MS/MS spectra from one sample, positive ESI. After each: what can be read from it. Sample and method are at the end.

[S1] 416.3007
69.070 (73) = C5H9+
95.086 (137) = C7H11+
101.096 (187) = C6H13O+
123.081 (197) = C8H11O+
137.097 (90) = C9H13O+
141.091 (94) = C8H13O2+
155.107 (96) = C9H15O2+
173.118 (57) = C9H17O3+
187.133 (198) = C10H19O3+
255.832 (75)
303.196 (75) = C19H27O3+
304.173 (78)
335.222 (999) = C20H31O4+ loss of C2H11NO2
367.248 (164) = C21H35O5+ loss of CH7NO
C22H42NO6+; most likely C22H38O6 as [M+NH4]+. No structure assigned. Observed at 23.2 min.

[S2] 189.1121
55.055 (104) = C4H7+
69.070 (175) = C5H9+
83.086 (999) = C6H11+
93.070 (67) = C7H9+ loss of C2H8O4
97.065 (53) = C6H9O+ loss of C3H8O3
111.080 (864) = C7H11O+ loss of C2H6O3
125.096 (51) = C8H13O+ loss of CH2O2 + H2O
129.091 (149) = C7H13O2+ loss of C2H4O2
139.075 (310) = C8H11O2+ loss of CH6O2
143.070 (174) = C7H11O3+ loss of C2H6O
143.107 (170) = C8H15O2+ loss of CH2O2
157.086 (454) = C8H13O3+ loss of CH4O
175.097 (134) = C8H15O4+ loss of CH2
189.112 (833) = C9H17O4+ precursor
[M+H]+ of C9H16O4; a weak lead is Suberic acid monomethyl ester, COC(=O)CCCCCCC(=O)O or something close to it. Observed at 22.9 min.
Ranked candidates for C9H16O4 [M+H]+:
- Suberic acid monomethyl ester, COC(=O)CCCCCCC(=O)O, p=35%
- Azelaic acid, O=C(O)CCCCCCCC(=O)O, p=10%
- not listed, p=55%

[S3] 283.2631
67.054 (497) = C5H7+
81.070 (620) = C6H9+
93.070 (349) = C7H9+
95.086 (690) = C7H11+
121.101 (576) = C9H13+
135.117 (606) = C10H15+
149.096 (538)
149.133 (534) = C11H17+
163.112 (333)
191.180 (594)
215.180 (909)
233.190 (999)
251.201 (336)
265.216 (545)
C18H35O2+; most likely C18H34O2 as [M+H]+. No structure assigned. Observed at 23.9 min.

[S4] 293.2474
67.054 (387) = C5H7+
81.070 (735) = C6H9+
95.086 (999) = C7H11+
107.086 (274) = C8H11+
109.101 (644) = C8H13+
121.101 (186) = C9H13+
123.117 (326) = C9H15+
135.117 (222) = C10H15+
137.133 (278) = C10H17+
173.133 (211)
217.048 (356)
243.211 (249) = C18H27+ loss of CH6O2
261.221 (290) = C18H29O+ loss of CH4O
293.248 (974) = C19H33O2+ precursor
Tentatively the lipid FA 18:3 methyl ester (C19H32O2, [M+H]+). Observed at 23.4 min.

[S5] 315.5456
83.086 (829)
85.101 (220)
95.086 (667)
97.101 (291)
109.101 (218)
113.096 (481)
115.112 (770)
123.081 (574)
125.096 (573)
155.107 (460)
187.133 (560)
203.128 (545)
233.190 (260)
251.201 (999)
Small ions: 115.112 C7H15O+, 113.096 C7H13O+, 109.101 C8H13+, 97.101 C7H13+, 95.086 C7H11+, 85.101 C6H13+, 83.086 C6H11+. Observed at 22.8 min.

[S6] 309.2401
71.086 (175) = C5H11+
99.081 (310) = C6H11O+
107.086 (139) = C8H11+
121.101 (153) = C9H13+
135.117 (148) = C10H15+
149.133 (120) = C11H17+
151.112 (201) = C10H15O+
161.133 (195) = C12H17+
163.112 (146)
217.809 (126)
259.206 (214)
277.217 (606)
291.232 (160)
309.240 (999) = C17H34NaO3+ precursor
C17H34NaO3+; most likely C17H34O3 as [M+Na]+. No structure assigned. Another ion of the same compound would help confirm this. Observed at 23.2 min.

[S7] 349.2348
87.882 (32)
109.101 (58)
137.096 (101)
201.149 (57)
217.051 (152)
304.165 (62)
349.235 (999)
Small ions: 137.096 C9H13O+, 109.101 C8H13+. Observed at 23.6 min.

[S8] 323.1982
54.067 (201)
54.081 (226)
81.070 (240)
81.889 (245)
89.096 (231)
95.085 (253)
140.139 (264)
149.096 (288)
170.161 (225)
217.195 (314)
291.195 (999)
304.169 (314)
Best ion formula, uncertain: C17H32KO3+. Another ion of the same compound would help confirm this. Observed at 23.8 min.

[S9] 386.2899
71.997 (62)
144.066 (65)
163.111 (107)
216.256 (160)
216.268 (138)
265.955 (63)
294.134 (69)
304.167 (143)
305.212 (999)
Ranked ion formulas (unconfirmed): C21H40NO5+ 0.56. The first would be C21H39NO5 as [M+H]+. Assuming C21H40NO5+: fragments: 305.212 C19H29O3+, 163.111 C11H15O+, 144.066 C6H10NO3+. Observed at 23.8 min.

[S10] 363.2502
57.070 (148) = C4H9+
71.086 (158) = C5H11+
85.101 (120) = C6H13+
89.060 (646)
101.128 (37)
107.070 (75) = C4H11O3+
111.117 (34) = C8H15+
133.086 (302)
151.097 (68) = C6H15O4+
177.112 (50)
195.123 (205)
215.852 (172)
304.171 (84)
363.250 (999) = C20H36NaO4+ precursor
Best ion formula, uncertain: C20H36NaO4+. Another ion of the same compound would help confirm this. Observed at 23.3 min.

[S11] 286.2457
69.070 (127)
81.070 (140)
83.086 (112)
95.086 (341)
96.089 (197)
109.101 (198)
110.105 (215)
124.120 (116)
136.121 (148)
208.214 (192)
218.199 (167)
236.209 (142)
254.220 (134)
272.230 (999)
Best ion formula, uncertain: C17H33O3+. What was isolated is the M+1 isotope of that ion. Observed at 23.6 min.

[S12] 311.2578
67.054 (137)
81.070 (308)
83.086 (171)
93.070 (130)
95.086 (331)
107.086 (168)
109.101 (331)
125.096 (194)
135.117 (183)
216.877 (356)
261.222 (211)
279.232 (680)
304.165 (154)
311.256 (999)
Precursor loses CH4O to 279.232. Small ions: 135.117 C10H15+, 125.096 C8H13O+, 109.101 C8H13+, 107.086 C8H11+, 95.086 C7H11+, 93.070 C7H9+, 83.086 C6H11+, 81.070 C6H9+, 67.054 C5H7+. Observed at 23.5 min.

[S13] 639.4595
102.941 (79)
144.891 (63)
195.842 (65)
216.988 (246)
226.954 (71)
228.897 (72)
304.174 (118)
331.224 (999) = C19H32NaO3+
Tentatively the lipid FA 18:3;O methyl ester (C19H32O3, [2M+Na]+). Another ion of the same compound would help confirm this. Observed at 24.0 min.

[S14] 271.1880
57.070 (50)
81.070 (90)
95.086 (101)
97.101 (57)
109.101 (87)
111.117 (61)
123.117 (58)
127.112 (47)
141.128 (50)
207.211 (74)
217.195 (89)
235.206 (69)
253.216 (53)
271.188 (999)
Small ions: 57.070 C4H9+. Observed at 24.0 min.

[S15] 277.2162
79.054 (117) = C6H7+
93.070 (269) = C7H9+
95.086 (111) = C7H11+
99.081 (108) = C6H11O+
107.086 (128) = C8H11+
119.086 (106) = C9H11+
121.101 (236) = C9H13+
135.117 (258) = C10H15+
147.117 (138) = C11H15+
149.133 (206) = C11H17+
179.143 (94) = C12H19O+ loss of C6H10O
217.209 (282)
259.205 (116) = C18H27O+ loss of H2O
277.216 (999) = C18H29O2+ precursor
The ion is C18H29O2+. Class: Fatty Acyls. Observed at 23.9 min.

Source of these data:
Listed for the study as a whole: Synechococcus, environmental samples
Instrument: Q Exactive HF
Preparation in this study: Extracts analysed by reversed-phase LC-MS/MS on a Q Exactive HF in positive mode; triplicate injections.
Method: positive mode LC-MS/MS, Q Exactive HF
Dataset: DOM Interlab-LCMS 2021 - Lab24
Accession: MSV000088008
